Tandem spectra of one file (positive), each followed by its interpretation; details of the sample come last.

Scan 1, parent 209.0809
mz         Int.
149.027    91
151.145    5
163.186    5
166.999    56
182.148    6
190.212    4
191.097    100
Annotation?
Ion formula probably C11H13O4+. This scan alone may not settle the call. Some main peaks are unassigned, so the spectrum may be mixed. Retention 14.5 min.

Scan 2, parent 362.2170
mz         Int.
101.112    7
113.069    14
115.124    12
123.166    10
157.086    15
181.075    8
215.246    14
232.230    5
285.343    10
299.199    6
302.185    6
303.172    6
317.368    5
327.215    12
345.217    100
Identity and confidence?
The ion is C17H32NO7+. This scan alone may not settle the call. Retention 16.1 min.

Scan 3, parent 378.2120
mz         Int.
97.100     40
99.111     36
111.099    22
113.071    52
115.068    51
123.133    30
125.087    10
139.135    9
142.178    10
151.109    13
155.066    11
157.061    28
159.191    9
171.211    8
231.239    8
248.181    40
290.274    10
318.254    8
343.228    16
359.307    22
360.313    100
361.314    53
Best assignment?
Small ions: 171.211 C12H27+, 157.061 C6H9N2O3+, 113.071 C5H9N2O+. Formula: undetermined. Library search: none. Retention 15.8 min.

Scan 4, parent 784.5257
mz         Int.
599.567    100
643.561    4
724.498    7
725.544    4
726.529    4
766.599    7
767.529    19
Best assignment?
Ion formula probably C48H70N3O6+. Another ion of the same compound would help confirm this. Some main peaks are unassigned, so the spectrum may be mixed. Retention 14.8 min.

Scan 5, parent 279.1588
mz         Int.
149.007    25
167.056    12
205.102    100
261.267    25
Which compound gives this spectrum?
The ion is C16H23O4+. This scan alone may not settle the call. Retention 14.5 min.

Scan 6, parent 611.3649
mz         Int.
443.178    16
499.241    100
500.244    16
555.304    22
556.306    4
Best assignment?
Ion formula probably C40H52O3P+. Estimated probability 0.66. Retention 16.1 min.
Peak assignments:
555.304: C36H44O3P+ (loss of C4H8)
499.241: C32H36O3P+
443.178: C28H28O3P+
Candidates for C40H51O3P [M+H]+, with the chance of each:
0.10 CC(C)(C)c1ccc(OP(Oc2ccc(-c3ccccc3)cc2)Oc2ccc(C(C)(C)C)cc2C(C)(C)C)c(C(C)(C)C)c1 (in silico)
0.90 not listed

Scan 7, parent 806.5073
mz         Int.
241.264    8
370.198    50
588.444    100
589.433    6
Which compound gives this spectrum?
Likely formula C48H69N3O6 ([M+Na]+, ion C48H69N3NaO6+). This scan alone may not settle the call. Estimated probability 0.75. Retention 14.8 min.
Peak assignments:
589.433: C36H58N2NaO3+
241.264: C15H33N2+
Candidates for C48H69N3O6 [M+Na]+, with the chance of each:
0.30 Irganox 3114, CC(C)(C)c1cc(Cn2c(=O)n(Cc3cc(C(C)(C)C)c(O)c(C(C)(C)C)c3)c(=O)n(Cc3cc(C(C)(C)C)c(O)c(C(C)(C)C)c3)c2=O)cc(C(C)(C)C)c1O
0.70 not listed

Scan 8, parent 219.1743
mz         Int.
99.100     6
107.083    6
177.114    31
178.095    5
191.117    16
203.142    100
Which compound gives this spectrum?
Ion formula probably C15H23O+. This scan alone may not settle the call. Retention 14.7 min.

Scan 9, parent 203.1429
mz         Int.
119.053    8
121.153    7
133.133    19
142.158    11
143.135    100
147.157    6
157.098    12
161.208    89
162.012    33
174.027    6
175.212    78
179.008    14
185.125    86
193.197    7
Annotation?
Ion formula probably C14H19O+. This scan alone may not settle the call. Some main peaks are unassigned, so the spectrum may be mixed. Retention 14.7 min.

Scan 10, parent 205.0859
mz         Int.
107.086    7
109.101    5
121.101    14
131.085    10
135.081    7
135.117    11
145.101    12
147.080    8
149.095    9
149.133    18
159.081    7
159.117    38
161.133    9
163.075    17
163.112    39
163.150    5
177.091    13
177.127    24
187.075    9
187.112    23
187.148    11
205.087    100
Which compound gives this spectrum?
Ion formula probably C12H13O3+. This scan alone may not settle the call. Retention 15.8 min.

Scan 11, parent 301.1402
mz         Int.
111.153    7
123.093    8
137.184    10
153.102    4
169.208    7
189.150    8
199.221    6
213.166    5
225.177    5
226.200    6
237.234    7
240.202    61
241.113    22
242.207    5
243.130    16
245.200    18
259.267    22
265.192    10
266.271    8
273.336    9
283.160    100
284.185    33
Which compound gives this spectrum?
Ion formula probably C16H22NaO4+. This scan alone may not settle the call. Some main peaks are unassigned, so the spectrum may be mixed. Retention 15.2 min.

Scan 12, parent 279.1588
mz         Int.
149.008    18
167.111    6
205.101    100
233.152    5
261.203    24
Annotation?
Ion formula probably C16H23O4+. Retention 15.3 min.

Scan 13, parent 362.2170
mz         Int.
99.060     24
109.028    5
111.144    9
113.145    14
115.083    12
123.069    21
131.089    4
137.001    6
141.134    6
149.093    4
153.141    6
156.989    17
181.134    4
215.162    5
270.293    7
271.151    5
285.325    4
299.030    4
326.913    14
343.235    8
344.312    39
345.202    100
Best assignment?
The ion is C17H32NO7+. This scan alone may not settle the call. Some main peaks are unassigned, so the spectrum may be mixed. Retention 15.4 min.

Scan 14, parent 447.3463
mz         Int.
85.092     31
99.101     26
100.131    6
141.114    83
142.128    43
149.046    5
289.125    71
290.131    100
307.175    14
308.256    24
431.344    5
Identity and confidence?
Ion formula probably C28H47O4+. This scan alone may not settle the call. Some main peaks are unassigned, so the spectrum may be mixed. Retention 16.0 min.

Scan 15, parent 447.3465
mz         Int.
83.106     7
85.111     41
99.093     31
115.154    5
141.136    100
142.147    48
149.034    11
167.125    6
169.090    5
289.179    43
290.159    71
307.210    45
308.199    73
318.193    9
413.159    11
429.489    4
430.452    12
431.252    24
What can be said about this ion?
Ion formula probably C28H47O4+. Some main peaks are unassigned, so the spectrum may be mixed. Retention 15.3 min.

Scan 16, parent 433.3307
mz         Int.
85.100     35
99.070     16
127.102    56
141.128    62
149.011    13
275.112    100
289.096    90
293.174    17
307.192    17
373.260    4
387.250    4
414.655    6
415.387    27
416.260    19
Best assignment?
Ion formula probably C27H45O4+. Some main peaks are unassigned, so the spectrum may be mixed. Retention 15.1 min.

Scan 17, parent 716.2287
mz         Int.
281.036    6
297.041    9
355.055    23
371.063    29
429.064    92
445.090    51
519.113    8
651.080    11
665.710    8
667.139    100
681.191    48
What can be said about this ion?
Likely siloxane background ion. This scan alone may not settle the call. Estimated probability 0.93. Retention 15.5 min.

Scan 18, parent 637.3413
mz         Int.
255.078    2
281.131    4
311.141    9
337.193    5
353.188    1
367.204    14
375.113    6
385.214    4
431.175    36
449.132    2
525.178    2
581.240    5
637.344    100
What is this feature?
Formula candidates: C34H55O7P2+ (87% of fragment height). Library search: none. Retention 16.0 min.

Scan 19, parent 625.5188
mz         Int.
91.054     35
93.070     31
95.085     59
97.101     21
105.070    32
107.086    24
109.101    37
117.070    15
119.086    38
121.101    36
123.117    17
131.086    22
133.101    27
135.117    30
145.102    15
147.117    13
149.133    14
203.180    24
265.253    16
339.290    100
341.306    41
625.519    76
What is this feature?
Ion formula probably C41H69O4+. Retention 16.0 min.
Peak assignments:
625.519: C41H69O4+ precursor
341.306: C21H41O3+
339.290: C21H39O3+
265.253: C18H33O+
203.180: C15H23+
149.133: C11H17+
147.117: C11H15+
145.102: C11H13+
135.117: C10H15+
133.101: C10H13+
131.086: C10H11+
123.117: C9H15+
121.101: C9H13+
119.086: C9H11+
117.070: C9H9+
109.101: C8H13+
107.086: C8H11+
105.070: C8H9+
97.101: C7H13+
95.085: C7H11+
93.070: C7H9+
91.054: C7H7+

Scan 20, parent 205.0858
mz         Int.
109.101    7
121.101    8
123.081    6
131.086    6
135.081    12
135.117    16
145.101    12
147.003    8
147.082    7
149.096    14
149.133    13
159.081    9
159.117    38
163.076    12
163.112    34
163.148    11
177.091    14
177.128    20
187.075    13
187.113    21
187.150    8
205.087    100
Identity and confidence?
Ion formula probably C12H13O3+. This scan alone may not settle the call. Retention 15.0 min.

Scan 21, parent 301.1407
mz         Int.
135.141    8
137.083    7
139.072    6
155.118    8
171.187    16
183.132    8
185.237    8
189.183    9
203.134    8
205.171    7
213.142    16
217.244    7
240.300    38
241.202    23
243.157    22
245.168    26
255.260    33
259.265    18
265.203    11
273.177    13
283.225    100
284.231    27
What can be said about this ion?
The ion is C16H22NaO4+. Another ion of the same compound would help confirm this. Some main peaks are unassigned, so the spectrum may be mixed. Retention 15.9 min.

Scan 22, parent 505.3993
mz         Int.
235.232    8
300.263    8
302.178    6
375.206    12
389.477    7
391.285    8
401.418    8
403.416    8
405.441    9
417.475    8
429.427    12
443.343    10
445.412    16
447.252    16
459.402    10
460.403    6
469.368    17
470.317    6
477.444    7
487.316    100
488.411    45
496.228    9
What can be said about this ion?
Ion formula probably C30H53N2O4+. This scan alone may not settle the call. Some main peaks are unassigned, so the spectrum may be mixed. Retention 15.7 min.

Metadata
Species: Homo sapiens
MS platform: LTQ Orbitrap Velos
Sample: treatment: mock infection (no virus); method: lipidomics LC-MS/MS positive mode, LTQ Orbitrap Velos; material: hepatocarcinoma cell line cells; time: 8 h; extract: chloroform/methanol lipid phase (MPLEx)
Project: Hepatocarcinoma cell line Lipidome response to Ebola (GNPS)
